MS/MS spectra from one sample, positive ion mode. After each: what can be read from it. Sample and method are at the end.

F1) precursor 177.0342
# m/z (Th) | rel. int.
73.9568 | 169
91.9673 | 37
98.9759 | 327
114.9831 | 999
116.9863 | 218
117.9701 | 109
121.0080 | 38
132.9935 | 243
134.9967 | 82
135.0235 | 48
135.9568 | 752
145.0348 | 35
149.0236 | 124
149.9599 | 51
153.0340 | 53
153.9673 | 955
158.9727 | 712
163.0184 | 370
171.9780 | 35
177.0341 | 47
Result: Reads as inorganic or metal-containing ion. (p = 0.65). RT = 0.7 min

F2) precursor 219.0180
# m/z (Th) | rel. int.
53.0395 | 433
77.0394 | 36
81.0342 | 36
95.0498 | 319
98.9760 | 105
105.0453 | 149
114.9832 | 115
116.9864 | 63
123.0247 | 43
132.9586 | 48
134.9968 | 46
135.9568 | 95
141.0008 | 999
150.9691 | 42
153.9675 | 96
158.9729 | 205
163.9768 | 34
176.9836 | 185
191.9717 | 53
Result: Reads as inorganic or metal-containing ion. A better scan would help confirm this. (p = 0.78). RT = 0.8 min

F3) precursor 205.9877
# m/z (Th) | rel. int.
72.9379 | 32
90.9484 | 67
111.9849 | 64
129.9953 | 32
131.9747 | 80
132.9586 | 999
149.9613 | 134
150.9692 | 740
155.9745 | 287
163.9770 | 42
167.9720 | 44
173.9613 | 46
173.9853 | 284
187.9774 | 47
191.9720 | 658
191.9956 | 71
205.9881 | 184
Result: Reads as inorganic or metal-containing ion. (p = 0.80). RT = 0.8 min

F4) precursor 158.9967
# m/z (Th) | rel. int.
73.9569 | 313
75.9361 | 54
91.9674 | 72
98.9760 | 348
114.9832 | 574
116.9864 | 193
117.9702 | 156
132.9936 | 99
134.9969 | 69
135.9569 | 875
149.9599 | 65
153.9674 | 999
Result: Reads as inorganic or metal-containing ion. (p = 0.65). RT = 0.7 min

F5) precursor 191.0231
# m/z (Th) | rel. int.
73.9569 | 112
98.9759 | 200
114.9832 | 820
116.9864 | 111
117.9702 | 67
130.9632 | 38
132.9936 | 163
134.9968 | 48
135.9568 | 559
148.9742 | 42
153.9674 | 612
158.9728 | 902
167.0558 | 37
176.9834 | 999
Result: Reads as inorganic or metal-containing ion. (p = 0.65). RT = 0.8 min

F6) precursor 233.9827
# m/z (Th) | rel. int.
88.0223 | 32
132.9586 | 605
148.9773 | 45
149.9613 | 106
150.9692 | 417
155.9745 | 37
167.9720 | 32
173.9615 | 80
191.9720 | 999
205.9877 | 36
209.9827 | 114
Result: Reads as inorganic or metal-containing ion. (p = 0.80). RT = 0.8 min

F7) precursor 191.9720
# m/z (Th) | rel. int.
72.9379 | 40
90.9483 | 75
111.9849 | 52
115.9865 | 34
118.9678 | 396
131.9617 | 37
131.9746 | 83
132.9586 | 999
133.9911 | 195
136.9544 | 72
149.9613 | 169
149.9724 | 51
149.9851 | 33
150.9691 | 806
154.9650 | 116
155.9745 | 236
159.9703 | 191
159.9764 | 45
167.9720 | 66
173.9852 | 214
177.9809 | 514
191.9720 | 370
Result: Reads as inorganic or metal-containing ion. (p = 0.80). RT = 0.8 min

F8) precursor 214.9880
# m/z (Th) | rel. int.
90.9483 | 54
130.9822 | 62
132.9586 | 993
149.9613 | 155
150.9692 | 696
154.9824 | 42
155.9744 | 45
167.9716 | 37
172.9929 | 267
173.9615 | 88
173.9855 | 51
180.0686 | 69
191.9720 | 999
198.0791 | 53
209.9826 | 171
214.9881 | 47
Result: Reads as inorganic or metal-containing ion. (p = 0.80). RT = 0.7 min

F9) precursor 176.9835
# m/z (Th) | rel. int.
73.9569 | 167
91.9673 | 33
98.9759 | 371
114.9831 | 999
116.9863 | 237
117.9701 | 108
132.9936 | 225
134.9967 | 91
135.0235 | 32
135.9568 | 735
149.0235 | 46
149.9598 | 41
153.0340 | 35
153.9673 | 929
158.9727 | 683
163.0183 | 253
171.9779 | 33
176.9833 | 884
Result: Reads as inorganic or metal-containing ion. (p = 0.80). RT = 0.7 min

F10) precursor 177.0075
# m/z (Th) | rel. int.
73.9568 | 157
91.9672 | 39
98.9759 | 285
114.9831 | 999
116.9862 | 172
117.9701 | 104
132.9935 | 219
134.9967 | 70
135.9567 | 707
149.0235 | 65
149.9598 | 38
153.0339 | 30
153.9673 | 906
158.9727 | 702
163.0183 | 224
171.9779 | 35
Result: Reads as inorganic or metal-containing ion. (p = 0.65). RT = 0.7 min

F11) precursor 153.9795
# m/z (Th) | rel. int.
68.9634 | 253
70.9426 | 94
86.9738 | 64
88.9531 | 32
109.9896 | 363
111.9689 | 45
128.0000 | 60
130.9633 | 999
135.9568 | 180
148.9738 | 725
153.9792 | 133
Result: Reads as inorganic or metal-containing ion. (p = 0.80). RT = 0.7 min

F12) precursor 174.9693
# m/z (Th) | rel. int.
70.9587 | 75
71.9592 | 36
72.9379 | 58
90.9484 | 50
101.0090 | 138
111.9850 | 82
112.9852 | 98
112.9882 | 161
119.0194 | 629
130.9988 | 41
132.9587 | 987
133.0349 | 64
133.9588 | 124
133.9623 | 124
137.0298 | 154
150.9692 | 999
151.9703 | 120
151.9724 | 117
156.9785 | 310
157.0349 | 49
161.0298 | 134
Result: Reads as inorganic or metal-containing ion. (p = 0.80). RT = 0.7 min

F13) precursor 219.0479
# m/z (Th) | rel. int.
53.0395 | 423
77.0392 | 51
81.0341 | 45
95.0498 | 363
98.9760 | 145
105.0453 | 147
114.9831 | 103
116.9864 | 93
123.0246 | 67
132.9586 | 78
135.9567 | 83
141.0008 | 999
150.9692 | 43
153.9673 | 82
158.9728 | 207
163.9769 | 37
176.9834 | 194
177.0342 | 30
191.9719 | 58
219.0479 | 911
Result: Tentatively Diphenylsulfone, O=S(=O)(c1ccccc1)c1ccccc1 or a related isomer (C12H10O2S, [M+H]+). (p = 0.58). RT = 0.8 min.
Possible structures for C12H10O2S [M+H]+ (probability): Diphenylsulfone, O=S(=O)(c1ccccc1)c1ccccc1: 0.43; not listed: 0.57
Fragment ions: m/z 219.0479 C12H11O2S+ (precursor); m/z 141.0008 C6H5O2S+; m/z 95.0498 C6H7O+; m/z 81.0341 C5H5O+; m/z 77.0392 C6H5+; m/z 53.0395 C4H5+

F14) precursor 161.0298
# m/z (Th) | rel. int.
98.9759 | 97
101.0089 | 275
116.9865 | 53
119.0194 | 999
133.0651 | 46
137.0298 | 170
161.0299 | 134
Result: Likely magnesium adduct ion: MgC4H9O5+. (p = 0.83). RT = 0.7 min

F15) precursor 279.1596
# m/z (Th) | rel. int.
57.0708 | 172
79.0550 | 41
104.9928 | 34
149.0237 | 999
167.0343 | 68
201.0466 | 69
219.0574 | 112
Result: [M+H]+ of C16H22O4; probably Dibutyl phthalate, CCCCOC(=O)c1ccccc1C(=O)OCCCC or a near isomer. (p = 0.81). RT = 0.7 min.
Possible structures for C16H22O4 [M+H]+ (probability): Dibutyl phthalate, CCCCOC(=O)c1ccccc1C(=O)OCCCC: 0.81; Diisobutyl phthalate, CC(C)COC(=O)c1ccccc1C(=O)OCC(C)C: 0.06; not listed: 0.13
Fragment ions: m/z 167.0343 C8H7O4+; m/z 149.0237 C8H5O3+; m/z 79.0550 C6H7+; m/z 57.0708 C4H9+

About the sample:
Mass spectrometer: Q Exactive
This injection: run type: blank
Dataset: Tiny Earth JGI strains Batch 1
Tags: Tiny Earth, JGI, Antibiotic Discovery
